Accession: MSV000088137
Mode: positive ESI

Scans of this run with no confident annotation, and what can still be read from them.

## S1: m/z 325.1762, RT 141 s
55.0547  30 [C4H7+]
70.0654  61 [C4H8N+]
83.0492  17 [C5H7O+]
84.0809  18 [C5H10N+]
91.8889  12
101.0599  47 [C5H9O2+]
112.0758  18 [C6H10NO+]
112.0870  35
116.0709  13 [C5H10NO2+]
126.0553  13 [C6H8NO2+]
130.0865  19 [C6H12NO2+]
155.0814  12 [C7H11N2O2+]
163.0867  12 [C9H11N2O+]
187.1120  11 [C13H15O+]
207.1132  72 [C11H15N2O2+]
208.1167  14
211.0689  28
225.1234  101 [C11H17N2O3+]
307.1513  21
307.1661  52 [C16H23N2O4+ (loss of H2O)]
308.1537  12
325.1760  999 [C16H25N2O5+ (precursor)]
-> Tentative composition C16H25N2O5+. (p = 0.80)

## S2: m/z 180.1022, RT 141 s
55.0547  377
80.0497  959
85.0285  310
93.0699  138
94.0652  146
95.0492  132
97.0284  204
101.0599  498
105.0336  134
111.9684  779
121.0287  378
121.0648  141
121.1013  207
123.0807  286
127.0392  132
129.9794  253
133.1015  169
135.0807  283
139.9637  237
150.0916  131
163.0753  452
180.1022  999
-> Precursor loses NH3 to 163.0753, CH2O to 150.0916, CH3NO to 135.0807, C3H9N to 121.0287. Small ions: 150.0916 C9H12NO+, 135.0807 C9H11O+, 133.1015 C10H13+, 123.0807 C8H11O+, 121.1013 C9H13+, 121.0648 C8H9O+, 101.0599 C5H9O2+, 97.0284 C5H5O2+, 95.0492 C6H7O+, 94.0652 C6H8N+, 93.0699 C7H9+, 85.0285 C4H5O2+, 80.0497 C5H6N+, 55.0547 C4H7+. No confident formula. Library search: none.

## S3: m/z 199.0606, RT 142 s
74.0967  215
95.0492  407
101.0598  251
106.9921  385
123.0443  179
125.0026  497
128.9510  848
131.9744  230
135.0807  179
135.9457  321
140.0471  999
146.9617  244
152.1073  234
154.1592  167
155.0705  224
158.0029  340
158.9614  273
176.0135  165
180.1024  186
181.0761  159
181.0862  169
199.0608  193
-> [M+H]+ of C9H10O5; a weak lead is Syringic acid, COc1cc(C(=O)O)cc(OC)c1O or something close to it. Some main peaks are unassigned, so the spectrum may be mixed.

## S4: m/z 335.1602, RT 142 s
55.0547  41 [C4H7+]
70.0654  28 [C4H8N+]
83.0493  18 [C5H7O+]
84.0809  11
86.0965  17 [C5H12N+]
95.0492  13 [C6H7O+]
101.0598  48 [C5H9O2+]
111.0805  12 [C7H11O+]
112.0870  11
120.0809  20 [C8H10N+]
135.0554  17 [C7H7N2O+]
164.0710  11
235.1078  277 [C12H15N2O3+]
236.1107  29
237.1237  33 [C12H17N2O3+ (loss of C5H6O2)]
259.1317  11
269.1309  11
309.3541  10
315.2350  11
317.1497  12 [C17H21N2O4+ (loss of H2O)]
330.9890  12
335.1602  999 [C17H23N2O5+ (precursor)]
-> Likely formula C17H22N2O5 ([M+H]+, ion C17H23N2O5+). A better scan would help confirm this. (p = 0.73)

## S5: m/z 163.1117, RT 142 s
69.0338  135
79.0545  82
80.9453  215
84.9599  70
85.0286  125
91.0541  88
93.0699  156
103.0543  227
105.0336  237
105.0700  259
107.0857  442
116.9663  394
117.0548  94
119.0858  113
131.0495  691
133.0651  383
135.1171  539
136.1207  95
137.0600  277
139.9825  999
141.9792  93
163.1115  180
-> Composition C11H15O+; not identified further.

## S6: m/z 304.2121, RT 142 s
70.0655  136
81.0337  139 [C5H5O+]
83.0495  115 [C5H7O+]
86.0966  132
90.9769  180
99.0442  172 [C5H7O2+]
101.0599  565 [C5H9O2+]
109.1014  110 [C8H13+]
149.0963  302 [C10H13O+]
163.1121  138 [C11H15O+]
165.0914  122 [C10H13O2+]
180.1022  813
188.0746  159
197.0449  526
207.1382  999 [C13H19O2+ (loss of C2H11NO3)]
223.1333  128 [C13H19O3+ (loss of C2H11NO2)]
225.1488  292 [C13H21O3+ (loss of C2H9NO2)]
241.0709  197
241.1437  116 [C13H21O4+ (loss of C2H9NO)]
243.1594  174 [C13H23O4+ (loss of C2H7NO)]
260.1402  286
304.2115  107 [C15H30NO5+ (precursor)]
-> Likely formula C15H26O5 ([M+NH4]+, ion C15H30NO5+). A better scan would help confirm this. (p = 0.75)

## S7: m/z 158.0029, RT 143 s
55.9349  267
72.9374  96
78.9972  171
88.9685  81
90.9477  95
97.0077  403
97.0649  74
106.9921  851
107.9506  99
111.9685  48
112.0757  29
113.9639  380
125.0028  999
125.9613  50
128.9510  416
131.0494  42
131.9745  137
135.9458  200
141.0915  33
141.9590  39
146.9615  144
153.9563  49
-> Likely iron adduct ion: FeC5H10O2+. A better scan would help confirm this. (p = 0.95)

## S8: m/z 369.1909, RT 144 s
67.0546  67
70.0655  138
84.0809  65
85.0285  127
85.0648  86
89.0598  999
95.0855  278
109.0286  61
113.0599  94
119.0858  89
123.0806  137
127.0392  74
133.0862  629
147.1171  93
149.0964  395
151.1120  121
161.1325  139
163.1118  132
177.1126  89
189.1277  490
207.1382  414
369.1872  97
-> Precursor loses C6H10O5 to 207.1382, C6H12O6 to 189.1277. Small ions: 163.1118 C11H15O+, 161.1325 C12H17+, 151.1120 C10H15O+, 149.0964 C10H13O+, 147.1171 C11H15+, 133.0862 C6H13O3+, 127.0392 C6H7O3+, 123.0806 C8H11O+, 119.0858 C9H11+, 113.0599 C6H9O2+, 109.0286 C6H5O2+, 95.0855 C7H11+, 89.0598 C4H9O2+, 85.0648 C5H9O+, 85.0285 C4H5O2+, 84.0809 C5H10N+, 70.0655 C4H8N+, 67.0546 C5H7+. No confident formula. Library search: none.

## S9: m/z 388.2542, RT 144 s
70.0654  43
85.0649  23
87.0441  37
89.0597  999 [C4H9O2+ from *CCOCCO]
90.0631  48
95.0855  92 [C7H11+]
113.0598  24
123.0806  41 [C8H11O+]
133.0862  582 [C6H13O3+ from *CCOCCOCCO]
134.0895  40
135.1171  26
149.0962  69 [C10H13O+]
177.1123  138 [C8H17O4+ from *CCOCCOCCOCCO]
189.1277  27
207.1382  73 [C13H19O2+]
208.1416  32
283.1750  24
371.2275  132 [C16H35O9+ (loss of NH3)]
372.2313  30
-> Likely Octaethylene glycol, OCCOCCOCCOCCOCCOCCOCCOCCO (C16H34O9, [M+NH4]+). (p = 0.87).
Chance of each structure for C16H34O9 [M+NH4]+: Octaethylene glycol, OCCOCCOCCOCCOCCOCCOCCOCCO (0.87) | something else (0.13)

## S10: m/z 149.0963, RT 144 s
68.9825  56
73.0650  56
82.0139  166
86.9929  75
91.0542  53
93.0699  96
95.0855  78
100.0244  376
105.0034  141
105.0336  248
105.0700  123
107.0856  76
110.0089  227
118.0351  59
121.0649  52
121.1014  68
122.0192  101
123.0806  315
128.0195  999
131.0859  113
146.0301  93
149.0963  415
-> Composition C10H13O+; not identified further. Some main peaks are unassigned, so the spectrum may be mixed.

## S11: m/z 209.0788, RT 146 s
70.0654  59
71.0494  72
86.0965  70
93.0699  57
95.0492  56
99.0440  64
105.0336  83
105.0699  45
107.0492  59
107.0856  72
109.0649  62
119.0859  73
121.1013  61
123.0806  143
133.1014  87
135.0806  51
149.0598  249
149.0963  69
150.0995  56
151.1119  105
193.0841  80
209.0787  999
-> Small ions: 123.0806 C8H11O+, 109.0649 C7H9O+, 107.0856 C8H11+, 99.0440 C5H7O2+, 95.0492 C6H7O+, 93.0699 C7H9+, 71.0494 C4H7O+, 70.0654 C4H8N+. No confident formula. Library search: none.

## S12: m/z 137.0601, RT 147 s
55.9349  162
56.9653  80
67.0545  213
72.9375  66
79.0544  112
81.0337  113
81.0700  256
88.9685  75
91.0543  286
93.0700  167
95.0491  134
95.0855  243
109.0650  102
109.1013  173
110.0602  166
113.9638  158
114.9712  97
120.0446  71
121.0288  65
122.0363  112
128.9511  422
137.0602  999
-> Composition C8H9O2+; not identified further. May be an in-source fragment.

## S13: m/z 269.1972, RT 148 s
70.0654  999 [C4H8N+]
71.0688  45
112.0870  576 [C5H10N3+]
113.0903  26
137.0601  62 [C8H9O2+]
269.1972  190 [C13H25N4O2+ (precursor)]
-> Tentative composition C13H25N4O2+. (p = 0.71)

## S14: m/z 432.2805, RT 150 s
85.0285  24
87.0441  51 [C4H7O2+]
89.0597  999 [C4H9O2+ from *CCOCCO]
90.0631  44
133.0862  546 [C6H13O3+ from *CCOCCOCCO]
134.0895  39
177.1124  108 [C8H17O4+ from *CCOCCOCCOCCO]
415.2540  62 [C18H39O10+ (loss of NH3)]
-> Likely Nonaethylene glycol, OCCOCCOCCOCCOCCOCCOCCOCCOCCO (C18H38O10, [M+NH4]+). (p = 0.87).
Chance of each structure for C18H38O10 [M+NH4]+: Nonaethylene glycol, OCCOCCOCCOCCOCCOCCOCCOCCOCCO (0.87) | something else (0.13)

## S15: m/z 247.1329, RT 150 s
83.0857  231 [C6H11+]
93.0699  207 [C7H9+]
95.0492  382 [C6H7O+]
99.0441  281 [C5H7O2+]
105.0700  233 [C8H9+]
119.0858  339 [C9H11+]
123.0807  537 [C8H11O+]
124.0872  999
131.0859  275 [C10H11+]
135.0807  197 [C9H11O+]
145.1015  332 [C11H13+]
149.0963  227 [C10H13O+ (loss of C5H6O2)]
153.0911  453 [C9H13O2+ (loss of C6H6O)]
159.0807  310 [C11H11O+ (loss of C4H8O2)]
187.1125  183 [C13H15O+ (loss of C2H4O2)]
199.1123  727 [C14H15O+ (loss of CH4O2)]
201.1279  195 [C14H17O+ (loss of CH2O2)]
211.1121  263 [C15H15O+ (loss of 2 H2O)]
211.1332  564
213.1125  255
229.1224  295 [C15H17O2+ (loss of H2O)]
247.1335  474 [C15H19O3+ (precursor)]
-> Composition C15H19O3+; not identified further. (p = 0.99)

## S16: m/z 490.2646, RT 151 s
70.0655  43
85.0286  44 [C4H5O2+]
87.0442  97 [C4H7O2+]
89.0598  42 [C4H9O2+]
91.8883  35
95.0492  38
111.0442  91 [C6H7O2+]
119.0857  33
155.1066  42 [C9H15O2+]
175.0756  58 [C11H11O2+]
181.0861  93 [C10H13O3+]
187.1123  31
193.0865  65 [C11H13O3+]
199.1123  49 [C14H15O+]
205.0475  173
211.1117  42 [C15H15O+]
217.1225  57 [C14H17O2+]
235.1330  46 [C14H19O3+]
247.1331  218 [C15H19O3+]
248.1361  29
265.1435  999 [C15H21O4+]
266.1471  190
-> Likely formula C23H36O10 ([M+NH4]+, ion C23H40NO10+). (p = 0.78)

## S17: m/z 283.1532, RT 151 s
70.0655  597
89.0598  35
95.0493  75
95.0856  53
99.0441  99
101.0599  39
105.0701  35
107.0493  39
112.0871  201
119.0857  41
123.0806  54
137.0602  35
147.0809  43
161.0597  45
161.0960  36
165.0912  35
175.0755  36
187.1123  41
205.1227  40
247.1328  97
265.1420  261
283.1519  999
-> Precursor loses H2O to 265.1420, 2 H2O to 247.1328. Small ions: 137.0602 C8H9O2+, 123.0806 C8H11O+, 119.0857 C9H11+, 112.0871 C5H10N3+, 107.0493 C7H7O+, 105.0701 C8H9+, 101.0599 C5H9O2+, 99.0441 C5H7O2+, 95.0856 C7H11+, 95.0493 C6H7O+, 89.0598 C4H9O2+, 70.0655 C4H8N+. No confident formula. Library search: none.

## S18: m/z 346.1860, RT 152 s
55.0547  26
85.0285  165 [C4H5O2+]
97.0284  37
107.0492  999 [C7H7O+]
108.0525  79
127.0391  53 [C6H7O3+]
145.0497  59 [C6H9O4+]
149.0962  435 [C10H13O+]
150.0995  49
173.0599  51 [C11H9O2+]
197.0965  22
215.1066  41 [C14H15O2+]
233.0808  29
233.1172  23
-> [M+NH4]+ of C16H24O7; probably Rhododendrin, CC(CCc1ccc(O)cc1)OC1OC(CO)C(O)C(O)C1O or a near isomer. (p = 0.70).
Chance of each structure for C16H24O7 [M+NH4]+: Rhododendrin, CC(CCc1ccc(O)cc1)OC1OC(CO)C(O)C(O)C1O (0.70) | CC(O)CCc1ccc(OC2OC(CO)C(O)C(O)C2O)cc1 (0.06) | something else (0.24)

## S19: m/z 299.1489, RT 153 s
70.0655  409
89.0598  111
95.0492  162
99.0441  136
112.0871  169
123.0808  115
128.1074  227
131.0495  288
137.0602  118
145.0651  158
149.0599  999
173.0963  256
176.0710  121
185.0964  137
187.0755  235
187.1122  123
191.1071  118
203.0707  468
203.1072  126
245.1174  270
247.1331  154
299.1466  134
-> Precursor loses 3 H2O to 245.1174. Small ions: 137.0602 C8H9O2+, 128.1074 C7H14NO+, 123.0808 C8H11O+, 112.0871 C5H10N3+, 99.0441 C5H7O2+, 95.0492 C6H7O+, 89.0598 C4H9O2+, 70.0655 C4H8N+. No confident formula. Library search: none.

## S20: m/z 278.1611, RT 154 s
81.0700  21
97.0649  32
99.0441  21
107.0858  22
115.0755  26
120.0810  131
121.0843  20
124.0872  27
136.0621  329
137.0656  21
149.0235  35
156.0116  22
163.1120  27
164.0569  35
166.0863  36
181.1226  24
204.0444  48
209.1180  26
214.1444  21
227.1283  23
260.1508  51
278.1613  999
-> Precursor loses H2O to 260.1508. Formula candidates: C13H20N5O2+ 0.86. Top candidate: [M+H]+ of C13H19N5O2. Under C13H20N5O2+: fragment formulas: 260.1508 C13H18N5O+, 166.0863 C9H12NO2+, 164.0569 C6H6N5O+, 136.0621 C5H6N5+, 124.0872 C6H10N3+, 120.0810 C8H10N+, 115.0755 C6H11O2+, 107.0858 C8H11+, 99.0441 C5H7O2+, 97.0649 C6H9O+, 81.0700 C6H9+. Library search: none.

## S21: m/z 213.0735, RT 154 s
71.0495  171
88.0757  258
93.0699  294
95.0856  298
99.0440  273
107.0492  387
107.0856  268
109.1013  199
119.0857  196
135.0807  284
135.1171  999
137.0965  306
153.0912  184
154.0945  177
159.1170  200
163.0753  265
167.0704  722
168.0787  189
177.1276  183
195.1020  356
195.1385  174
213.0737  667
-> Tentative composition C8H14NaO5+. The call may need more than this one scan. Some main peaks are unassigned, so the spectrum may be mixed.

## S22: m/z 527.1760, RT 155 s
70.0654  63
86.0964  59
91.8885  64
131.0495  197 [C9H7O+]
137.0602  638 [C8H9O2+]
149.0599  99 [C9H9O2+]
151.0756  313 [C9H11O2+]
159.0804  116 [C11H11O+]
161.0965  89 [C11H13O+]
163.0754  999 [C10H11O2+]
164.0786  182
175.0757  220 [C11H11O2+]
176.0789  54
189.0913  296 [C12H13O2+]
207.1020  136 [C12H15O3+]
271.0966  129 [C16H15O4+]
273.1121  56 [C16H17O4+]
299.1279  155
317.0844  219 [C11H18NaO9+]
317.1383  421 [C18H21O5+]
318.1421  233
527.1758  180 [C22H32NaO13+ (precursor)]
-> Tentative composition C22H32NaO13+. A better scan would help confirm this. (p = 0.73).
Chance of each structure for C22H32O13 [M+Na]+: CCC(=O)c1cc(OC)c(OC2OC(COC3OCC(O)(CO)C3O)C(O)C(O)C2O)c(OC)c1 (in silico) (0.10) | COc1cc(C=CCO)cc(OC)c1OC1OC(COC2OCC(O)(CO)C2O)C(O)C(O)C1O (0.03) | something else (0.87)
